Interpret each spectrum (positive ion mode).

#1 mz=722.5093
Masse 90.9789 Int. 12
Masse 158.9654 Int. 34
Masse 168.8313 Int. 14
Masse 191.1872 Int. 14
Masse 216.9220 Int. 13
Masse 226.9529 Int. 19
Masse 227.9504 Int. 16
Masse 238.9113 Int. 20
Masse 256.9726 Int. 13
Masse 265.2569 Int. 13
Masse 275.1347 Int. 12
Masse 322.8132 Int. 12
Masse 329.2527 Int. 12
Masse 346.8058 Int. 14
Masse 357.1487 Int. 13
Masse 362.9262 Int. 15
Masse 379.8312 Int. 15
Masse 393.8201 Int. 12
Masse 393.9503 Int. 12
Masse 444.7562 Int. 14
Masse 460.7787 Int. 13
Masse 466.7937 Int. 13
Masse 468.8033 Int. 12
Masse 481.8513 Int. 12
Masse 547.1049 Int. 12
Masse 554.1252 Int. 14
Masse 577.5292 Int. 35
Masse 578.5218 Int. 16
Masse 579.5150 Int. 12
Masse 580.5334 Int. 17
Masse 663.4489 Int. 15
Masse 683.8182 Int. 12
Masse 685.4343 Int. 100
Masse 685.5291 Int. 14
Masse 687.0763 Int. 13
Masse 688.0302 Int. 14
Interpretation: Ion formula probably C39H74NNaO7P+. This ion alone may not settle the call. Much of the strong signal is not assigned to this ion. tR 795 s.

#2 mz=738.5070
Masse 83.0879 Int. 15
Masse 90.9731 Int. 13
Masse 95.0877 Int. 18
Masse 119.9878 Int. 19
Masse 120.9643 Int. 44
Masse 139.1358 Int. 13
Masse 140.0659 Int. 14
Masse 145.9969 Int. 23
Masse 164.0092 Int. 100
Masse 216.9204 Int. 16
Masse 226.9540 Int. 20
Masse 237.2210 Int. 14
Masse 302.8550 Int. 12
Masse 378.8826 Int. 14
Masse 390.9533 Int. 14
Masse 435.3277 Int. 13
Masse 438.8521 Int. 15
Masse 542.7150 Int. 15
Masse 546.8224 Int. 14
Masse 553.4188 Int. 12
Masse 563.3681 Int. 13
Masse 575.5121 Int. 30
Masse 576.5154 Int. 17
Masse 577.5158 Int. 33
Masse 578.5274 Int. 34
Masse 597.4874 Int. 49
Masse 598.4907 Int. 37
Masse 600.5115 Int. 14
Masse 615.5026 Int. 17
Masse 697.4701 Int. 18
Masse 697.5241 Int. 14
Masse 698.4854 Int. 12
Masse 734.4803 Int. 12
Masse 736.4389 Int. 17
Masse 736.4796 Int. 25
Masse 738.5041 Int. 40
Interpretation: Ion formula probably C39H74NNaO8P+. This scan alone may not settle the call. tR 795 s.

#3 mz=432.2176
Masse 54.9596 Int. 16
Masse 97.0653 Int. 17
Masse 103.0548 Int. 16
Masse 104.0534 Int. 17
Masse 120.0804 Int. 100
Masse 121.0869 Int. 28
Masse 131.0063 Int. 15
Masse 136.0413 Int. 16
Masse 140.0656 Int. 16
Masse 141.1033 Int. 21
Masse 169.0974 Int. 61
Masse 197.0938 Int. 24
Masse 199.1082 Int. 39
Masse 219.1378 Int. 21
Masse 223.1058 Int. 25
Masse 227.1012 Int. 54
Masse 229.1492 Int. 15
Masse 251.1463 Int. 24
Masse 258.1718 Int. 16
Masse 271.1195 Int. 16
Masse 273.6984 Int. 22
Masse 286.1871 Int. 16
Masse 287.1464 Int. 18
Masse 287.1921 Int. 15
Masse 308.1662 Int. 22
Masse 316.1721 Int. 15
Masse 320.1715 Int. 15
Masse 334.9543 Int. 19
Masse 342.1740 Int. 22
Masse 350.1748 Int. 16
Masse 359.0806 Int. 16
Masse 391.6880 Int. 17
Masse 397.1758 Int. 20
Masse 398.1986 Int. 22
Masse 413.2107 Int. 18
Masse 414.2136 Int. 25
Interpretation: By mass alone: 120.0804 C8H10N+, 103.0548 C8H7+, 97.0653 C6H9O+. tR 255 s.

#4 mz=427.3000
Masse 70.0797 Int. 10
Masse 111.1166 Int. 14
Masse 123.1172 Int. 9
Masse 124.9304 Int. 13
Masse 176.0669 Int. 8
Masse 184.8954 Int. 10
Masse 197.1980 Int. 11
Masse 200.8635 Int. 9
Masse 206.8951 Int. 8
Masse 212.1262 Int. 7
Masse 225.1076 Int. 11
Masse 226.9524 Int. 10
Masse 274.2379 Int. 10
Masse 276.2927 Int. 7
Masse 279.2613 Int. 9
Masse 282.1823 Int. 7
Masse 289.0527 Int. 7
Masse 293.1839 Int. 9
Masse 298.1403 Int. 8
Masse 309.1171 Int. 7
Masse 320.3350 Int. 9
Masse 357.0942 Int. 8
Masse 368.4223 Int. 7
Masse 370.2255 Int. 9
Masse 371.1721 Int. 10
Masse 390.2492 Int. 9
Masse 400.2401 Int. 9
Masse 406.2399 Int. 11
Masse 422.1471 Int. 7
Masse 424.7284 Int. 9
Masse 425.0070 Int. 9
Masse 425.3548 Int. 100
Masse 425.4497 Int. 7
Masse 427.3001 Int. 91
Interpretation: By mass alone: 123.1172 C9H15+, 111.1166 C8H15+. tR 621 s.

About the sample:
Source: Pseudomonas aeruginosa
Instrument: maXis
Preparation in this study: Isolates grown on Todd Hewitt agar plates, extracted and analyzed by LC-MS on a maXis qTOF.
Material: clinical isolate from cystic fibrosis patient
Medium: Todd Hewitt agar
Data set: CF Strains Todd Hewitt Agar
Tags: Cystic fibrosis, bacterial isolates
